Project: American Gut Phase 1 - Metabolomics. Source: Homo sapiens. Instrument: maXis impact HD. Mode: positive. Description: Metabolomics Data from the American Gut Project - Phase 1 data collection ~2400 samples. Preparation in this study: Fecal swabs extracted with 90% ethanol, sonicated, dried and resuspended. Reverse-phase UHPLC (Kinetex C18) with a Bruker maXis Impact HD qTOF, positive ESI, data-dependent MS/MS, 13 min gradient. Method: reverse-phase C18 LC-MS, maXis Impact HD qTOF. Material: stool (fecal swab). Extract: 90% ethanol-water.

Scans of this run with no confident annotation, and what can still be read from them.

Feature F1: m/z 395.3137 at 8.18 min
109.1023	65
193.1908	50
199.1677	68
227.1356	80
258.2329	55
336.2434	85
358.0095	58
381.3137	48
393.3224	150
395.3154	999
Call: Tentative composition C24H43O4+. This scan alone may not settle the call.

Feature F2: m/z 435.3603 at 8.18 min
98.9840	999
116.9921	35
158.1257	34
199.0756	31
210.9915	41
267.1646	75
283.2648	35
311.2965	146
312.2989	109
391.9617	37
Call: [M+H]+ of C24H51O4P; a weak lead is Tris(2-ethylhexyl)phosphate, CCCCC(CC)COP(=O)(OCC(CC)CCCC)OCC(CC)CCCC or something close to it. This scan alone may not settle the call. Estimated probability 0.55.
Candidates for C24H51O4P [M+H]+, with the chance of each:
Tris(2-ethylhexyl)phosphate, CCCCC(CC)COP(=O)(OCC(CC)CCCC)OCC(CC)CCCC (31%)
didodecyl hydrogen phosphate, CCCCCCCCCCCCOP(=O)(O)OCCCCCCCCCCCC (6%)
trioctyl phosphate, CCCCCCCCOP(=O)(OCCCCCCCC)OCCCCCCCC (5%)
not listed (58%)

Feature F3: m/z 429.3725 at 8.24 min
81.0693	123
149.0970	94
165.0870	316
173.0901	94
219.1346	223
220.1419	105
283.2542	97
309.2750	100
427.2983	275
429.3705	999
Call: Tentative composition C29H49O2+.

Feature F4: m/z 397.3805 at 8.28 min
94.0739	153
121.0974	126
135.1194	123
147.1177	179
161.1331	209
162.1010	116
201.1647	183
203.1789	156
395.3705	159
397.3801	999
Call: Composition C29H49+; not identified further. This scan alone may not settle the call.

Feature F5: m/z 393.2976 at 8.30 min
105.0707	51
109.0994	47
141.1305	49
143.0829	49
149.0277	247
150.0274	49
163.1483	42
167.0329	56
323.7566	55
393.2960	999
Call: Low-mass fragments fit 163.1483 C12H19+, 105.0707 C8H9+.

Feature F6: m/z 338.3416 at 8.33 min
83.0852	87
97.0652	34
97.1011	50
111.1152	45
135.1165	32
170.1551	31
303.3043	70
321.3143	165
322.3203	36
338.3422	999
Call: Neutral losses: NH3 to 321.3143, H2O + NH3 to 303.3043. Fragments: 321.3143 C22H41O+, 303.3043 C22H39+, 97.1011 C7H13+, 83.0852 C6H11+. Tentatively the lipid FA 22:1 amide (C22H43NO, [M+H]+). Estimated probability 0.50.

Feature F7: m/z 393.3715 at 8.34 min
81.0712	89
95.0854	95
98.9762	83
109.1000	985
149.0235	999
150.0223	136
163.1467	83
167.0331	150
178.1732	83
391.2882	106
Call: Tentative composition C26H49O2+. This scan alone may not settle the call. Much of the strong signal is not assigned to this ion.

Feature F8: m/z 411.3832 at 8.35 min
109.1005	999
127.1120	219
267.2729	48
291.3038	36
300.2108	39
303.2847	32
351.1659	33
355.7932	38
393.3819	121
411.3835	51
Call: Composition C26H51O3+; not identified further. This scan alone may not settle the call. Estimated probability 0.96.

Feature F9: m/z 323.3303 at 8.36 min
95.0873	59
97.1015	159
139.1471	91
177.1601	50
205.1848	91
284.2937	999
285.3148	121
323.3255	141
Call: Tentative composition C22H43O+. Another ion of the same compound would help confirm this. Much of the strong signal is not assigned to this ion.

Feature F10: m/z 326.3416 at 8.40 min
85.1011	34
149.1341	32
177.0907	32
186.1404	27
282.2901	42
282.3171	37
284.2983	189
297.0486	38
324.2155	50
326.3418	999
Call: Tentative composition C21H44NO+.

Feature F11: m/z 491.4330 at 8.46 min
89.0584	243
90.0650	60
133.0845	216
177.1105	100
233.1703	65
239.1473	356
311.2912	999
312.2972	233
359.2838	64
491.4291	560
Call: Composition C28H59O6+; not identified further. This scan alone may not settle the call.

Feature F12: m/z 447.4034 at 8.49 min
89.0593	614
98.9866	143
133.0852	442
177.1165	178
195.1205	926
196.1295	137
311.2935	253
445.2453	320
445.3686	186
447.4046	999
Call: Composition C26H55O5+; not identified further. This scan alone may not settle the call. Much of the strong signal is not assigned to this ion.

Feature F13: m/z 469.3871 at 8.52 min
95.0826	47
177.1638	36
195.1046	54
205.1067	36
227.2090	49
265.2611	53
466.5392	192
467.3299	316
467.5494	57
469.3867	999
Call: Tentative composition C26H54NaO5+. Another ion of the same compound would help confirm this.

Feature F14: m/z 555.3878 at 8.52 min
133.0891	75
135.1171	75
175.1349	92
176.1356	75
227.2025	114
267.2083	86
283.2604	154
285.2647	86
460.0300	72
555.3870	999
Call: Low-mass fragments fit 135.1171 C10H15+.

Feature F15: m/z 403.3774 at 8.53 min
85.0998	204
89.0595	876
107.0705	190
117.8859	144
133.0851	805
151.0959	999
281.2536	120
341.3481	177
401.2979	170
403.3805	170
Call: Likely formula C24H50O4 ([M+H]+, ion C24H51O4+). This scan alone may not settle the call. Estimated probability 0.87.
Candidates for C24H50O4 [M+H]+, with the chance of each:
2-[2-(2-octadecoxyethoxy)ethoxy]ethanol, CCCCCCCCCCCCCCCCCCOCCOCCOCCO (31%)
not listed (69%)
